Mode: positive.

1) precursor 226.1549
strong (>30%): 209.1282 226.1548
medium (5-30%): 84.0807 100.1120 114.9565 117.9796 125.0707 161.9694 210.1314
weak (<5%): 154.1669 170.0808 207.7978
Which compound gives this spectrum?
Tentative composition C11H20N3O2+. This ion alone may not settle the call. tR 5.1 min.
Annotated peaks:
  226.1548 precursor
  209.1282 C11H17N2O2+ (NH3 lost)
  125.0707 C6H9N2O+
  100.1120 C6H14N+
  84.0807 C5H10N+

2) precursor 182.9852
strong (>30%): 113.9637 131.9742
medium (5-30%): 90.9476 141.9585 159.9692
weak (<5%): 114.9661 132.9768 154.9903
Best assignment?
Reads as inorganic or metal-containing ion. tR 4.0 min.

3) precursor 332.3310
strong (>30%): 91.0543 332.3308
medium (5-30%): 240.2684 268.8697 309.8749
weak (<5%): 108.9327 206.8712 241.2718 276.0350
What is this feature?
Tentatively Benzyl-dimethyl-tetradecylammonium, CCCCCCCCCCCCCC[N+](C)(C)Cc1ccccc1 or a related isomer (C23H42N, [M]+). This scan alone may not settle the call. tR 3.6 min.
Candidates, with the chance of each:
  Benzyl-dimethyl-tetradecylammonium, CCCCCCCCCCCCCC[N+](C)(C)Cc1ccccc1 as [M]+: 61%
  Piptamine(antibiotic), CCCCCCCCCCCCCCCN(C)Cc1ccccc1 as [M+H]+: 4%
  N-benzylhexadecan-1-amine, CCCCCCCCCCCCCCCCNCc1ccccc1 as [M+H]+: 3%
  something else: 32%
Annotated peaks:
  332.3308 precursor
  240.2684 C16H34N+ (C7H8 lost)
  91.0543 C7H7+

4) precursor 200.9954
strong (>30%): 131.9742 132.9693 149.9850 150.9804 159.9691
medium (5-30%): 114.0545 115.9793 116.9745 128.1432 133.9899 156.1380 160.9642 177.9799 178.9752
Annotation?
Reads as inorganic or metal-containing ion. tR 3.7 min.

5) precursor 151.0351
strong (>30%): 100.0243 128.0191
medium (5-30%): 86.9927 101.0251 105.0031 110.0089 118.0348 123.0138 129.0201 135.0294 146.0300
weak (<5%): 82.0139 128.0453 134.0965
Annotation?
Probably not a sample metabolite as such: magnesium adduct ion, MgC5H7N2O2+. tR 5.4 min.

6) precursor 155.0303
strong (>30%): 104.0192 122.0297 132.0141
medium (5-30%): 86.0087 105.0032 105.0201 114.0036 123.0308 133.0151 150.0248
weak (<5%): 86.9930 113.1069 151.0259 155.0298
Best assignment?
Probably not a sample metabolite as such: magnesium adduct ion, MgC4H7N2O3+. tR 5.5 min.

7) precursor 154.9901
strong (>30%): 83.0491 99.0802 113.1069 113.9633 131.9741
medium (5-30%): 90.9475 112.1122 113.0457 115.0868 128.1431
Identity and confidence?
Probably not a sample metabolite as such: iron adduct ion, FeC4H7N2O+. This scan alone may not settle the call. tR 3.7 min.

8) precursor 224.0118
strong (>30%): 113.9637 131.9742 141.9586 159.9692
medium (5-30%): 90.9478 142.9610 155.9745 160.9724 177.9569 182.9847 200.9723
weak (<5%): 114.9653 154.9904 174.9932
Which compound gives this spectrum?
Reads as inorganic or metal-containing ion. tR 4.1 min.

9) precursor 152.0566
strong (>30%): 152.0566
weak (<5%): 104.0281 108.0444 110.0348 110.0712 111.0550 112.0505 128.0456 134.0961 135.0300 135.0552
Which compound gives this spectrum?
Ion formula C5H6N5O+; adduct and structure open. This scan alone may not settle the call. tR 3.6 min.
Annotated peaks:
  152.0566 precursor
  135.0300 C5H3N4O+ (NH3 lost)
  112.0505 C4H6N3O+ (CN2 lost)
  110.0348 C4H4N3O+ (CH2N2 lost)

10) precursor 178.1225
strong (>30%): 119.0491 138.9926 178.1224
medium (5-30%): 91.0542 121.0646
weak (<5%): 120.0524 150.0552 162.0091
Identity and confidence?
Ion formula C11H16NO+; adduct and structure open. tR 4.3 min.

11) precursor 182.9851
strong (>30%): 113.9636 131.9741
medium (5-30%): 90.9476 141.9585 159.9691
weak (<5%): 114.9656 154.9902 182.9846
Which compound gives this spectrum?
Reads as inorganic or metal-containing ion. tR 3.8 min.

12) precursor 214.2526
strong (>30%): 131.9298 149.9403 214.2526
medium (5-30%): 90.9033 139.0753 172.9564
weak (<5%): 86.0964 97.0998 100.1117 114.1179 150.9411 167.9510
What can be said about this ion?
Tentative composition C14H32N+. Some main peaks are unassigned, so the spectrum may be mixed. tR 3.6 min.

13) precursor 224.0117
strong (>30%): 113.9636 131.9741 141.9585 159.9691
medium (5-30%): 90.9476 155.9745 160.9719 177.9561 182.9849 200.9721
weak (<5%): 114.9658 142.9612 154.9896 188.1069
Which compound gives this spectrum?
Reads as inorganic or metal-containing ion. tR 3.6 min.

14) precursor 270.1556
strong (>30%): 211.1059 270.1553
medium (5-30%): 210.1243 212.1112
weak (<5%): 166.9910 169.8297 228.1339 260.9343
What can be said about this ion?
Tentative composition C11H20N5O3+. tR 5.1 min.
Candidates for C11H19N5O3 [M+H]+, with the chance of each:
  N=C(N)NCCCC1NC(=O)C2CC(O)CN2C1=O (in silico): 6%
  CC(=O)CC1NC(=O)C(CCCN=C(N)N)NC1=O: 5%
  something else: 89%
Annotated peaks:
  270.1553 precursor
  228.1339 C10H18N3O3+ (CH2N2 lost)
  211.1059 C8H13N5O2+•
  210.1243 C10H16N3O2+ (CH4N2O lost)

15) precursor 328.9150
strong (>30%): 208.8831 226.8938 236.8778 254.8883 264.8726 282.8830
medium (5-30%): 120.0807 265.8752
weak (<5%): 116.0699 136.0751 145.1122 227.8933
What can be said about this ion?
Reads as inorganic or metal-containing ion. tR 3.9 min.

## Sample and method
Species: Homo sapiens
MS platform: Q Exactive
Sample: method: HILIC positive DDA Q Exactive; extract: methanol, then water/methanol 4:1; clinical group: cystic fibrosis; material: sputum; treatment: tobramycin
Dataset: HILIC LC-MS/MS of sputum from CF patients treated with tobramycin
Tags: Cystic fibrosis, HILIC, Sputum
MassIVE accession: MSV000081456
